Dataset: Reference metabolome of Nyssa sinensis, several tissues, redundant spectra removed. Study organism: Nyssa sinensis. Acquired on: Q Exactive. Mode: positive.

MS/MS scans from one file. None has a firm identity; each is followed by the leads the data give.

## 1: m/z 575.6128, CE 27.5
**large [>15%]** 55.0552 [C4H7+] / 57.0708 [C4H9+] / 67.0551 [C5H7+] / 69.0707 [C5H9+] / 71.0864 [C5H11+] / 81.0706 [C6H9+] / 83.0863 [C6H11+] / 85.1019 [C6H13+] / 95.0861 [C7H11+] / 97.1018 [C7H13+] / 109.1016 [C8H13+] / 111.1172 [C8H15+] / 123.1174 [C9H15+] / 125.1327 [C9H17+]
**small [<15%]** 79.0549 [C6H7+] / 137.1324 [C10H17+] / 557.6041 [C40H77+] / 575.6097 [precursor]
Annotation: Tentative composition C40H79O+. Estimated probability 0.81.

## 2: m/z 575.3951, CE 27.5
**large [>15%]** 55.0552 [C4H7+] / 67.0551 [C5H7+] / 69.0708 [C5H9+] / 79.0550 [C6H7+] / 81.0707 [C6H9+] / 91.0549 [C7H7+] / 93.0705 [C7H9+] / 95.0862 [C7H11+] / 105.0704 [C8H9+] / 107.0860 [C8H11+] / 117.0704 [C9H9+] / 119.0860 [C9H11+] / 121.1015 [C9H13+] / 131.0858 [C10H11+] / 133.1014 [C10H13+] / 145.1013 [C11H13+] / 525.3586 [C33H49O5+] / 543.3694 [C33H51O6+]
Annotation: Ion C34H55O7+, likely [M+H]+ of C34H54O7; structure open. Estimated probability 0.76.

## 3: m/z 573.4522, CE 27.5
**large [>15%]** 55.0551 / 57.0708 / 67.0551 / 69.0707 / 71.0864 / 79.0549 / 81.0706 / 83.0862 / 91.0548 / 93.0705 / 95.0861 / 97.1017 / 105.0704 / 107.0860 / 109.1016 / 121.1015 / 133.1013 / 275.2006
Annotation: By mass alone: 133.1013 C10H13+, 121.1015 C9H13+, 109.1016 C8H13+, 107.0860 C8H11+, 105.0704 C8H9+, 97.1017 C7H13+, 95.0861 C7H11+, 93.0705 C7H9+, 91.0548 C7H7+, 83.0862 C6H11+, 81.0706 C6H9+, 79.0549 C6H7+.

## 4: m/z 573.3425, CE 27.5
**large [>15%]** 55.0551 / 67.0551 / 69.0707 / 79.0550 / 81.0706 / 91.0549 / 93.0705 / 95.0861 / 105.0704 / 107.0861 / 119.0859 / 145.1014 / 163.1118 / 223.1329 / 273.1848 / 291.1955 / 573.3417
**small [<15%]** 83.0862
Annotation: Ranked ion formulas (unconfirmed): C33H49O8+, score 0.72. If right, neutral C33H48O8, [M+H]+. Under C33H49O8+: main product ions: 291.1955 C18H27O3+, 273.1848 C18H25O2+, 223.1329 C13H19O3+, 163.1118 C11H15O+, 145.1014 C11H13+, 119.0859 C9H11+, 107.0861 C8H11+, 105.0704 C8H9+, 95.0861 C7H11+, 93.0705 C7H9+, 91.0549 C7H7+, 83.0862 C6H11+, 81.0706 C6H9+, 79.0550 C6H7+, 69.0707 C5H9+, 67.0551 C5H7+, 55.0551 C4H7+.

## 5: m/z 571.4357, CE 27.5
**large [>15%]** 55.0552 [C4H7+] / 67.0550 [C5H7+] / 79.0549 [C6H7+] / 81.0705 [C6H9+] / 91.0548 [C7H7+] / 93.0705 [C7H9+] / 95.0861 [C7H11+] / 105.0704 [C8H9+] / 107.0860 [C8H11+] / 113.0964 [C7H13O+] / 119.0859 [C9H11+] / 131.0856 [C10H11+] / 133.1013 [C10H13+] / 147.1168 [C11H15+] / 165.1272 [C11H17O+] / 275.2006 [C18H27O2+] / 277.2162 [C18H29O2+] / 295.2275 [C18H31O3+]
Annotation: Tentative composition C36H59O5+. Estimated probability 0.77.

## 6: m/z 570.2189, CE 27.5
**large [>15%]** 85.0291 [C4H5O2+] / 91.0549 [C7H7+] / 97.0290 [C5H5O2+] / 107.0496 [C7H7O+] / 127.0393 [C6H7O3+] / 145.0497 [C6H9O4+]
**small [<15%]** 57.0344 / 61.0293 [C2H5O2+] / 69.0344 [C4H5O+] / 81.0342 / 99.0444 [C5H7O2+] / 109.0289 [C6H5O2+] / 163.0604 [C6H11O5+]
Annotation: Tentatively O=C(OCc1ccccc1)c1ccccc1OC1OC(COC2OC(CO)C(O)C(O)C2O)C(O)C(O)C1O or a related isomer (C26H32O13, [M+NH4]+). Estimated probability 0.52.
Possible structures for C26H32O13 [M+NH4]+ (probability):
O=C(OCc1ccccc1)c1ccccc1OC1OC(COC2OC(CO)C(O)C(O)C2O)C(O)C(O)C1O (18%)
none of these (82%)

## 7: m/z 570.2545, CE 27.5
**large [>15%]** 167.0704 [C9H11O3+] / 181.0860 [C10H13O3+] / 189.0912 [C12H13O2+] / 361.1646 [C20H25O6+]
**small [<15%]** 85.0291 [C4H5O2+] / 107.0496 [C7H7O+] / 121.0651 [C8H9O+] / 129.0704 [C10H9+] / 137.0597 / 151.0756 [C9H11O2+] / 157.0649 [C11H9O+] / 161.0599 [C10H9O2+] / 163.0757 [C10H11O2+] / 207.1020 [C12H15O3+] / 285.1120 [C17H17O4+] / 315.1228 [C18H19O5+] / 317.1391 [C18H21O5+] / 343.1537 [C20H23O5+]
Annotation: Tentatively COc1cc(C2Oc3c(OC)cc(CCCO)cc3C2COC2OC(CO)C(O)C(O)C2O)cc(OC)c1O or a related isomer (C27H36O12, [M+NH4]+). Likely class: 2-arylbenzofuran flavonoids. Estimated probability 0.52.
Possible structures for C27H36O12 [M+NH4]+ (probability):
COc1cc(C2Oc3c(OC)cc(CCCO)cc3C2COC2OC(CO)C(O)C(O)C2O)cc(OC)c1O (29%)
none of these (71%)

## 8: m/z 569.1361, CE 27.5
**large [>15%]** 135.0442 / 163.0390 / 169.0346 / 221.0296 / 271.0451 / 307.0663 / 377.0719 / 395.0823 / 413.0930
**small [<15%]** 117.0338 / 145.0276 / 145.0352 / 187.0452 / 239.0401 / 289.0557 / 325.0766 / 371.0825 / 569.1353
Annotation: Ranked ion formulas (unconfirmed): C21H29O18+, score 0.73. Under C21H29O18+: main product ions: 413.0930 C14H21O14+, 395.0823 C14H19O13+, 377.0719 C14H17O12+, 371.0825 C12H19O13+, 325.0766 C11H17O11+, 307.0663 C11H15O10+, 289.0557 C11H13O9+, 271.0451 C11H11O8+, 239.0401 C7H11O9+, 221.0296 C7H9O8+, 187.0452 C4H11O8+, 169.0346 C4H9O7+, 163.0390 C9H7O3+, 135.0442 C8H7O2+, 117.0338 C8H5O+.

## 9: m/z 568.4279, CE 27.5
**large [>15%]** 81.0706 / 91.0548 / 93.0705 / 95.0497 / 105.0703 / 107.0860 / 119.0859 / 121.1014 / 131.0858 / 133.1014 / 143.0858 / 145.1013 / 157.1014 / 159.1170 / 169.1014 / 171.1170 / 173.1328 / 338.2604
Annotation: By mass alone: 173.1328 C13H17+, 171.1170 C13H15+, 169.1014 C13H13+, 159.1170 C12H15+, 157.1014 C12H13+, 145.1013 C11H13+, 143.0858 C11H11+, 133.1014 C10H13+, 131.0858 C10H11+, 121.1014 C9H13+, 119.0859 C9H11+, 107.0860 C8H11+, 105.0703 C8H9+, 95.0497 C6H7O+, 93.0705 C7H9+, 91.0548 C7H7+, 81.0706 C6H9+. Ranked ion formulas (unconfirmed): C36H59NO2P+, score 0.13.

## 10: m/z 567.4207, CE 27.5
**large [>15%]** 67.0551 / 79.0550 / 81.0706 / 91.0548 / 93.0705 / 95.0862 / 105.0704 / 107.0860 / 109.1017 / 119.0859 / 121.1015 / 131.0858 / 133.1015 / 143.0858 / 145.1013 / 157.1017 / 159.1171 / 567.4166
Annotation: Ranked ion formulas (unconfirmed): C40H55O2+, score 0.82; C28H59N2O9+, score 0.14. If right, neutral C40H54O2, [M+H]+. Under C40H55O2+: fragments: 159.1171 C12H15+, 157.1017 C12H13+, 145.1013 C11H13+, 143.0858 C11H11+, 133.1015 C10H13+, 131.0858 C10H11+, 121.1015 C9H13+, 119.0859 C9H11+, 109.1017 C8H13+, 107.0860 C8H11+, 105.0704 C8H9+, 95.0862 C7H11+, 93.0705 C7H9+, 91.0548 C7H7+, 81.0706 C6H9+, 79.0550 C6H7+, 67.0551 C5H7+.

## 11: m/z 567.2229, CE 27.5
**large [>15%]** 105.0704 [C8H9+] / 107.0498 [C7H7O+] / 137.0599 [C8H9O2+] / 153.0546 [C8H9O3+] / 161.0601 [C10H9O2+] / 167.0704 [C9H11O3+] / 175.0754 [C11H11O2+] / 187.0753 [C12H11O2+] / 339.1227 [C20H19O5+] / 341.1378 [C20H21O5+] / 351.1226 [C21H19O5+]
**small [<15%]** 91.0548 [C7H7+] / 191.0701 [C11H11O3+] / 276.0773 / 307.0971 [C19H15O4+] / 309.1127 [C19H17O4+] / 321.1111 / 353.1386 [C21H21O5+]
Annotation: Tentative composition C31H35O10+. Estimated probability 0.77.

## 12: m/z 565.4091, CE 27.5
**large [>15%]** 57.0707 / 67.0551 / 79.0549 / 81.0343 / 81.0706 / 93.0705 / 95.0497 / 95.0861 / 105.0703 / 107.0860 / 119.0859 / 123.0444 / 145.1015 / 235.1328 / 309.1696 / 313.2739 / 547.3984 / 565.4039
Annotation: Precursor loses H2O to 547.3984. By mass alone: 145.1015 C11H13+, 123.0444 C7H7O2+, 119.0859 C9H11+, 107.0860 C8H11+, 105.0703 C8H9+, 95.0861 C7H11+, 95.0497 C6H7O+, 93.0705 C7H9+, 81.0706 C6H9+, 81.0343 C5H5O+, 79.0549 C6H7+.

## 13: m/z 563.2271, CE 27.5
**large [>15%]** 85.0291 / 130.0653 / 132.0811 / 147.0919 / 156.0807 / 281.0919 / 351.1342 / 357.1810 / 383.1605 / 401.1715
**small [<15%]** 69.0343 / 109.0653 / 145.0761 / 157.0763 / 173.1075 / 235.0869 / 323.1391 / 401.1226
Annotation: By mass alone: 173.1075 C11H13N2+, 157.0763 C10H9N2+, 156.0807 C11H10N+, 147.0919 C9H11N2+, 145.0761 C9H9N2+, 132.0811 C9H10N+, 130.0653 C9H8N+, 109.0653 C7H9O+, 85.0291 C4H5O2+.

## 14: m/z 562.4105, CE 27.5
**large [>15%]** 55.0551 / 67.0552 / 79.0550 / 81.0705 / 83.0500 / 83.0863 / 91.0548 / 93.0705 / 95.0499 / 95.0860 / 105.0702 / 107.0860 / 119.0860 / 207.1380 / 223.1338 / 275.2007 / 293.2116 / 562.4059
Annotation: By mass alone: 119.0860 C9H11+, 107.0860 C8H11+, 105.0702 C8H9+, 95.0860 C7H11+, 95.0499 C6H7O+, 93.0705 C7H9+, 91.0548 C7H7+, 83.0863 C6H11+, 81.0705 C6H9+, 79.0550 C6H7+.

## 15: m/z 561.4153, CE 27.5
**large [>15%]** 55.0551 [C4H7+] / 67.0551 [C5H7+] / 69.0707 [C5H9+] / 71.0500 [C4H7O+] / 79.0550 [C6H7+] / 81.0706 [C6H9+] / 91.0549 [C7H7+] / 93.0705 [C7H9+] / 95.0861 [C7H11+] / 105.0704 [C8H9+] / 107.0860 [C8H11+] / 121.1015 [C9H13+] / 131.0857 [C10H11+] / 133.1015 [C10H13+] / 135.1169 [C10H15+] / 517.3885 [C32H53O5+] / 529.3882 [C33H53O5+] / 561.4163 [precursor]
Annotation: Tentative composition C34H57O6+. Estimated probability 0.59.

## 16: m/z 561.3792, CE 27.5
**large [>15%]** 55.0551 [C4H7+] / 67.0551 [C5H7+] / 79.0550 [C6H7+] / 81.0342 [C5H5O+] / 81.0706 [C6H9+] / 91.0548 [C7H7+] / 93.0705 [C7H9+] / 95.0861 [C7H11+] / 105.0703 [C8H9+] / 107.0859 [C8H11+] / 117.0703 [C9H9+] / 119.0859 [C9H11+] / 131.0857 [C10H11+] / 133.1014 [C10H13+] / 145.1012 [C11H13+] / 525.3580 [C33H49O5+] / 543.3681 [C33H51O6+] / 561.3785 [precursor]
Annotation: Ion C33H53O7+, likely [M+H]+ of C33H52O7; structure open. Estimated probability 0.76.

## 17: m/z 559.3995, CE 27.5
**large [>15%]** 55.0552 [C4H7+] / 67.0551 [C5H7+] / 79.0550 [C6H7+] / 81.0706 [C6H9+] / 91.0549 [C7H7+] / 93.0705 [C7H9+] / 95.0861 [C7H11+] / 105.0703 [C8H9+] / 107.0860 [C8H11+] / 109.1016 [C8H13+] / 119.0859 [C9H11+] / 145.1015 [C11H13+] / 147.1169 [C11H15+] / 171.1170 [C13H15+] / 207.1380 [C13H19O2+] / 281.1749 [C16H25O4+] / 335.2582 [C21H35O3+] / 541.3897 [C34H53O5+]
Annotation: Tentative composition C34H55O6+. Estimated probability 0.81.

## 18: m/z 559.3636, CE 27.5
**large [>15%]** 55.0552 [C4H7+] / 67.0551 [C5H7+] / 69.0708 [C5H9+] / 79.0551 [C6H7+] / 81.0343 [C5H5O+] / 81.0707 [C6H9+] / 91.0549 [C7H7+] / 93.0706 [C7H9+] / 95.0862 [C7H11+] / 97.0654 [C6H9O+] / 105.0704 [C8H9+] / 107.0861 [C8H11+] / 119.0859 [C9H11+] / 131.0858 [C10H11+] / 133.1015 [C10H13+] / 275.2009 [C18H27O2+] / 541.3535 [C33H49O6+] / 559.3638 [precursor]
Annotation: Tentative composition C33H51O7+. Estimated probability 0.81.

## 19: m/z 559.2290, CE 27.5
**large [>15%]** 120.0812 [C8H10N+] / 139.0391 [C7H7O3+] / 397.1757 [C22H25N2O5+] / 476.1913 [C24H30NO9+] / 559.2289 [precursor]
**small [<15%]** 69.0343 [C4H5O+] / 85.0290 [C4H5O2+] / 97.0289 [C5H5O2+] / 132.0811 [C9H10N+] / 146.0602 [C9H8NO+] / 148.0760 [C9H10NO+] / 160.0758 [C10H10NO+] / 174.0551 [C10H8NO2+] / 175.0629 [C10H9NO2+•] / 212.1073 [C14H14NO+] / 277.1337 [C18H17N2O+] / 314.1384 [C18H20NO4+] / 379.1658 [C22H23N2O4+]
Annotation: Ion C28H35N2O10+, likely [M+H]+ of C28H34N2O10; structure open. Estimated probability 0.75.

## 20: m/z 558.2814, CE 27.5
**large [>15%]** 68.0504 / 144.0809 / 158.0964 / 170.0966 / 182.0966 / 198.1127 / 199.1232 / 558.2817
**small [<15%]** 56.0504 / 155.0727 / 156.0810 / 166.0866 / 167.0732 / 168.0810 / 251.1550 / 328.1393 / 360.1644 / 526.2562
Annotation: Precursor loses CH4O to 526.2562. By mass alone: 170.0966 C12H12N+, 158.0964 C11H12N+, 156.0810 C11H10N+, 144.0809 C10H10N+. Ranked ion formulas (unconfirmed): C29H40N3O8+, score 0.24.

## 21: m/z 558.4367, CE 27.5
**large [>15%]** 55.0550 [C4H7+] / 57.0708 [C4H9+] / 67.0551 [C5H7+] / 71.0863 [C5H11+] / 79.0550 [C6H7+] / 81.0342 [C5H5O+] / 81.0705 [C6H9+] / 83.0861 [C6H11+] / 85.0290 [C4H5O2+] / 91.0548 [C7H7+] / 95.0497 [C6H7O+] / 95.0860 [C7H11+] / 105.0704 [C8H9+] / 193.1226 [C12H17O2+] / 211.1329 [C12H19O3+] / 285.1698 [C15H25O5+] / 313.2736 [C19H37O3+] / 523.3994 [C31H55O6+]
Annotation: Tentative composition C31H60NO7+.

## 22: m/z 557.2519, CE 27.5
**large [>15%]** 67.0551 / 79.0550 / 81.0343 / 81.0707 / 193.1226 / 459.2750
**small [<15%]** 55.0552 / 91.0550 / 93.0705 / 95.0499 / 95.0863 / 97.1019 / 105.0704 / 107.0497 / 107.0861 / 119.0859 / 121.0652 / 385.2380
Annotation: Precursor loses H3PO4 to 459.2750. By mass alone: 121.0652 C8H9O+, 119.0859 C9H11+, 107.0861 C8H11+, 107.0497 C7H7O+, 105.0704 C8H9+, 97.1019 C7H13+, 95.0863 C7H11+, 95.0499 C6H7O+, 93.0705 C7H9+, 91.0550 C7H7+.

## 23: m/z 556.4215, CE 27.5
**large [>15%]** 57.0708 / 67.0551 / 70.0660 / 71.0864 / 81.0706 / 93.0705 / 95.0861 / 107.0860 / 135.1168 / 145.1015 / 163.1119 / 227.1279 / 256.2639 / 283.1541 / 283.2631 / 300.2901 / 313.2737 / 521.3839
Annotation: Precursor loses H2O + NH3 to 521.3839. Ranked ion formulas (unconfirmed): C31H58NO7+, score 0.72. Under C31H58NO7+: main product ions: 521.3839 C31H53O6+, 313.2737 C19H37O3+, 300.2901 C18H38NO2+, 283.2631 C18H35O2+, 283.1541 C15H23O5+, 256.2639 C16H34NO+, 227.1279 C12H19O4+, 163.1119 C11H15O+, 145.1015 C11H13+, 135.1168 C10H15+, 107.0860 C8H11+, 95.0861 C7H11+, 93.0705 C7H9+, 81.0706 C6H9+, 71.0864 C5H11+, 70.0660 C4H8N+, 67.0551 C5H7+, 57.0708 C4H9+.

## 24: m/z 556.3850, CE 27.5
**large [>15%]** 55.0551 [C4H7+] / 67.0551 [C5H7+] / 79.0550 [C6H7+] / 81.0706 [C6H9+] / 91.0548 [C7H7+] / 93.0704 [C7H9+] / 119.0859 [C9H11+] / 273.1850 [C18H25O2+] / 291.1955 [C18H27O3+]
**small [<15%]** 83.0863 [C6H11+] / 95.0497 [C6H7O+] / 97.1017 [C7H13+] / 105.0703 [C8H9+] / 107.0860 [C8H11+] / 109.1016 [C8H13+] / 117.0703 [C9H9+] / 145.1014 [C11H13+] / 147.0807 [C10H11O+]
Annotation: Ion C30H54NO8+, likely [M+NH4]+ of C30H50O8; structure open. Estimated probability 0.71.
Possible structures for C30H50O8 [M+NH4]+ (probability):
CCC(O)C(C)C1OC1CC(C)C=CC=C(C)C1OC(=O)CC(O)CCC(C)(O)C(OC(C)=O)CCC1C (9%)
5-O-mycarosyltylactone, CCC1CC(C)C(=O)C=CC(C)=CC(C)C(CC)OC(=O)CC(O)C(C)C1OC1CC(C)(O)C(O)C(C)O1 (4%)
none of these (87%)

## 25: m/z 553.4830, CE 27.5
**large [>15%]** 55.0551 [C4H7+] / 57.0708 [C4H9+] / 67.0551 [C5H7+] / 69.0707 [C5H9+] / 71.0864 [C5H11+] / 79.0550 [C6H7+] / 81.0706 [C6H9+] / 83.0862 [C6H11+] / 91.0548 [C7H7+] / 93.0705 [C7H9+] / 95.0861 [C7H11+] / 107.0859 [C8H11+] / 109.1016 [C8H13+] / 121.1015 [C9H13+] / 123.1170 [C9H15+] / 261.2213 [C18H29O+] / 279.2322 [C18H31O2+] / 553.4860 [precursor]
Annotation: Tentative composition C34H65O5+.
